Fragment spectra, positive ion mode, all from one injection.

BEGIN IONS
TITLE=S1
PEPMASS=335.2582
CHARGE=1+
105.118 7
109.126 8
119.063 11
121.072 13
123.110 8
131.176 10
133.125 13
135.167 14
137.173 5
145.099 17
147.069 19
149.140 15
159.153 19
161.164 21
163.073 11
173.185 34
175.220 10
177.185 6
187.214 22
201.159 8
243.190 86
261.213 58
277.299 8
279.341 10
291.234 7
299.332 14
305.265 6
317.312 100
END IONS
Ion formula probably C21H35O3+. A better scan would help confirm this. Much of the strong signal is not assigned to this ion. RT = 47.6 min Collision energy 35.

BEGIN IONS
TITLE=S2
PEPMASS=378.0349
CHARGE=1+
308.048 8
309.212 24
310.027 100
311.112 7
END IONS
Likely inorganic or metal-containing ion. A better scan would help confirm this. RT = 47.6 min Collision energy 35.

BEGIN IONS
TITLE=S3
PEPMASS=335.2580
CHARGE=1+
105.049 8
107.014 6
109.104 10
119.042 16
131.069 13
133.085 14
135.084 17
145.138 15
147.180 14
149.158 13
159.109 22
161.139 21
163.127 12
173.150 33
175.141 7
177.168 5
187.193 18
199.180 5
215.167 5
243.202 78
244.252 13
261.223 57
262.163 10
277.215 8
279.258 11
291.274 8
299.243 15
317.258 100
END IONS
Ion formula probably C21H35O3+. A better scan would help confirm this. Much of the strong signal is not assigned to this ion. RT = 47.6 min Collision energy 35.

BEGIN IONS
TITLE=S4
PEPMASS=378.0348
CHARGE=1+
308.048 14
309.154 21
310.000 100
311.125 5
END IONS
Likely inorganic or metal-containing ion. A better scan would help confirm this. RT = 47.6 min Collision energy 35.

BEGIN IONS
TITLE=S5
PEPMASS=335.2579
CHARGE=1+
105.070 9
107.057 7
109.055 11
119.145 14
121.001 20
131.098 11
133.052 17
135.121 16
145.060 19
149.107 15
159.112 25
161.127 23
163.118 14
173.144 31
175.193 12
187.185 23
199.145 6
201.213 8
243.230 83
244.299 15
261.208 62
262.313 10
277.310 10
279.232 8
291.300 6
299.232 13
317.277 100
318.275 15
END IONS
Ion formula probably C21H35O3+. A better scan would help confirm this. Much of the strong signal is not assigned to this ion. RT = 47.6 min Collision energy 35.

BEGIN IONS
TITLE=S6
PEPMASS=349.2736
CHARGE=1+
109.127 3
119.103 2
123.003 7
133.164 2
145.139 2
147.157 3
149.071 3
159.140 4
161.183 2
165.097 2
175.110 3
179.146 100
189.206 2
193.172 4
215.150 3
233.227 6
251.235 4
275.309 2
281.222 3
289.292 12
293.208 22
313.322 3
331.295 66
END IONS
Ion formula probably C22H37O3+. A better scan would help confirm this. Much of the strong signal is not assigned to this ion. RT = 47.6 min Collision energy 35.

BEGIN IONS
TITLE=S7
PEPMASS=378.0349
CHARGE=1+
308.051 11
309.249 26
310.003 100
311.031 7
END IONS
Likely inorganic or metal-containing ion. A better scan would help confirm this. RT = 47.7 min Collision energy 35.

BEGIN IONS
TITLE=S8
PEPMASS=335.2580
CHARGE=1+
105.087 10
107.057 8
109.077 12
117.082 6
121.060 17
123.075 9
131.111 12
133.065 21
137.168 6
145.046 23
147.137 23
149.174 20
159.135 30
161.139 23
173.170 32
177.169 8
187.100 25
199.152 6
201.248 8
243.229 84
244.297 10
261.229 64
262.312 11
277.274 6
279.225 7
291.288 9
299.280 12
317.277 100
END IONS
Ion formula probably C21H35O3+. A better scan would help confirm this. Much of the strong signal is not assigned to this ion. RT = 47.7 min Collision energy 35.

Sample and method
Listed for the study as a whole: Jatropha curcas, blank sample
Acquired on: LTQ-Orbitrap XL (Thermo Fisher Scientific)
Run details: isolate: KDRI2022_SE15_JC0002; tissue: fruit; organism: Jatropha curcas; dev stage: stage 2
Title: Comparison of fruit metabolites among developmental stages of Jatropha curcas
